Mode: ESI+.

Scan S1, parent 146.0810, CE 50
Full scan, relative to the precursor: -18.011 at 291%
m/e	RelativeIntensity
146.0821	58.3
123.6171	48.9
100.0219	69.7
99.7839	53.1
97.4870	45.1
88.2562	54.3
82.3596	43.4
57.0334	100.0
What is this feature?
Tentative composition C6H12NO3+. Some main peaks are unassigned, so the spectrum may be mixed. RT = 18.0 min

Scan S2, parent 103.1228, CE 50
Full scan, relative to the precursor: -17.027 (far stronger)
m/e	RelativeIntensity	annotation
100.4635	9.1
95.3772	9.3
93.7667	8.8
87.3329	11.6
86.0963	100.0	C5H12N+ loss of NH3
85.0638	8.8
52.4429	9.0
47.0874	10.5
Best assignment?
Likely formula C5H14N2 ([M+H]+, ion C5H15N2+). Likely class: Organonitrogen compounds. This scan alone may not settle the call. RT = 18.0 min.
Ranked candidates for C5H14N2 [M+H]+: Cadaverine, NCCCCCN (0.33); Dimethylaminopropylamine, CN(C)CCCN (0.06); N'-methyl-N'-propan-2-ylmethanediamine, CC(C)N(C)CN (0.04); none of these (0.57)

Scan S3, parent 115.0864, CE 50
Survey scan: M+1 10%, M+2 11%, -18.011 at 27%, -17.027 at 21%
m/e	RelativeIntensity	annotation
115.0864	10.0	precursor
77.1492	4.0
70.0651	100.0	C4H8N+ loss of CH3NO
54.2130	3.2
Which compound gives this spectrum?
The ion is C5H11N2O+. Likely class: Carboxylic acids and derivatives. This scan alone may not settle the call. RT = 18.1 min.
Ranked candidates: 3-aminopiperidin-2-one, NC1CCCNC1=O as [M+H]+ (0.31); Ornithine, NCCCC(N)C(=O)O as [M+H-H2O]+ (0.25); prolinamide, NC(=O)C1CCCN1 as [M+H]+ (0.06); none of these (0.38)

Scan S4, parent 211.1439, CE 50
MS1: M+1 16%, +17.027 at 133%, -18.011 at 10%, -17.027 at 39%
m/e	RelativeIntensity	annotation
211.1440	30.1	precursor
98.0598	96.3	C5H8NO+
70.0651	100.0	C4H8N+
60.1890	21.1
56.2543	18.5
54.8715	22.7
Identity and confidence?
Likely Cyclo(proline-leucine), CC(C)CC1NC(=O)C2CCCN2C1=O or a close isomer (C11H18N2O2, [M+H]+). Likely class: Carboxylic acids and derivatives. This scan alone may not settle the call. RT = 18.0 min.
Ranked candidates for C11H18N2O2 [M+H]+: Cyclo(proline-leucine), CC(C)CC1NC(=O)C2CCCN2C1=O (0.45); none of these (0.55)

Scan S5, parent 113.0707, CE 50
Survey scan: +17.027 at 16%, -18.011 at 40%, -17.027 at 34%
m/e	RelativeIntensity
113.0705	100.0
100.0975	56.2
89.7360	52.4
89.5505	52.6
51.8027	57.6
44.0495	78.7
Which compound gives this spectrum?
The ion is C5H9N2O+. This scan alone may not settle the call. Some main peaks are unassigned, so the spectrum may be mixed. RT = 18.0 min

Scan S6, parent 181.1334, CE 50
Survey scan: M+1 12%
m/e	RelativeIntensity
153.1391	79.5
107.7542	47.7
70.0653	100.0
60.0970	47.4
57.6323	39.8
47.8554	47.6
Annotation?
The ion is C10H17N2O+. RT = 18.0 min

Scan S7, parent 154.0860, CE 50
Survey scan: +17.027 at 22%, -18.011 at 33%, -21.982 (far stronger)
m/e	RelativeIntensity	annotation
154.0863	100.0	precursor
144.9286	29.5
108.0807	52.1	C7H10N+ loss of CH2O2
90.9990	21.0
Identity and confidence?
Likely formula C8H11NO2 ([M+H]+, ion C8H12NO2+). RT = 18.0 min

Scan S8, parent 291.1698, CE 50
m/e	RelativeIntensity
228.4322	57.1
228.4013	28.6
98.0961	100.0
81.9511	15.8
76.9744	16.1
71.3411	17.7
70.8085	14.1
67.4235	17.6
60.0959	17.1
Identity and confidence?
Likely formula C16H22N2O3 ([M+H]+, ion C16H23N2O3+). Some main peaks are unassigned, so the spectrum may be mixed. RT = 18.1 min

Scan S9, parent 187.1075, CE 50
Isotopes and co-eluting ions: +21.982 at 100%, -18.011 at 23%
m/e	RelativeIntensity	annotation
144.2462	18.3
128.2970	17.2
80.3334	18.5
70.0651	100.0	C4H8N+
43.8685	17.0
Identity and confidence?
Likely formula C8H14N2O3 ([M+H]+, ion C8H15N2O3+). Likely class: Carboxylic acids and derivatives. This scan alone may not settle the call. RT = 18.0 min.
Ranked candidates for C8H14N2O3 [M+H]+: Alanyl-proline, CC(N)C(=O)N1CCCC1C(=O)O (0.29); none of these (0.71)

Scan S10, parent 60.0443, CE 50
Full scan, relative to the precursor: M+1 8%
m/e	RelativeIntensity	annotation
60.0443	100.0	precursor
43.0178	36.2	C2H3O+ loss of NH3
42.0337	12.8	C2H4N+ loss of H2O
41.9205	2.6
Annotation?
The ion is C2H6NO+. May be an in-source fragment. RT = 18.0 min

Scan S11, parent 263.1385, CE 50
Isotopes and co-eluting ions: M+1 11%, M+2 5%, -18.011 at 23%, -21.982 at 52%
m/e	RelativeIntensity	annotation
228.4103	25.5
132.8663	4.4
86.0964	5.9	C5H12N+
70.0650	100.0	C4H8N+
69.8354	3.6
63.5740	4.0
58.3928	3.7
53.4081	4.1
50.2009	3.5
Annotation?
Likely formula C14H18N2O3 ([M+H]+, ion C14H19N2O3+). This scan alone may not settle the call. RT = 18.0 min.
Ranked candidates for C14H18N2O3 [M+H]+: Prolylyphenylalanine, O=C(O)C(Cc1ccccc1)NC(=O)C1CCCN1 (0.10); none of these (0.90)

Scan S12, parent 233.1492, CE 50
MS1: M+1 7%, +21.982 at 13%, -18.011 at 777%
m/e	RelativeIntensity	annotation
202.1676	18.1
133.1487	14.0
86.0965	53.4	C5H12N+
74.0599	100.0	C3H8NO+
61.0642	14.5	C3H9O+
59.0127	16.8	C2H3O2+
Best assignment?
Tentative composition C10H21N2O4+. Likely class: Carboxylic acids and derivatives. RT = 18.0 min

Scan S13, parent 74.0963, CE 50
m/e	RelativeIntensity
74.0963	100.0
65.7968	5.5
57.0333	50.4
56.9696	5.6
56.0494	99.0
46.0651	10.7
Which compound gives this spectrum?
Tentative composition C4H12N+. The spectrum may be mixed. RT = 18.1 min

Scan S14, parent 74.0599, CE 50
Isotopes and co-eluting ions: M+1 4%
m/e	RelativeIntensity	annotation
74.0599	100.0	precursor
60.3910	6.3
57.0334	38.0	C3H5O+ loss of NH3
56.0493	68.2	C3H6N+ loss of H2O
46.0651	16.7	C2H8N+ loss of CO
Annotation?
Likely formula C3H7NO ([M+H]+, ion C3H8NO+). RT = 18.0 min.
Ranked candidates for C3H7NO [M+H]+: Aminoacetone, CC(=O)CN (0.39); Propanamide, CCC(N)=O (0.09); 2-aminoprop-2-en-1-ol, C=C(N)CO (0.03); none of these (0.49)

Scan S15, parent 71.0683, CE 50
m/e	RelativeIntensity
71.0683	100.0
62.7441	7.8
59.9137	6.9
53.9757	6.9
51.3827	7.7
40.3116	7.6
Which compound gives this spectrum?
The ion is C4H8N+. What was isolated is the M+1 isotope of that ion. RT = 18.0 min

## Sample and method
Instrument: Thermo Orbitrap Exploris 240
This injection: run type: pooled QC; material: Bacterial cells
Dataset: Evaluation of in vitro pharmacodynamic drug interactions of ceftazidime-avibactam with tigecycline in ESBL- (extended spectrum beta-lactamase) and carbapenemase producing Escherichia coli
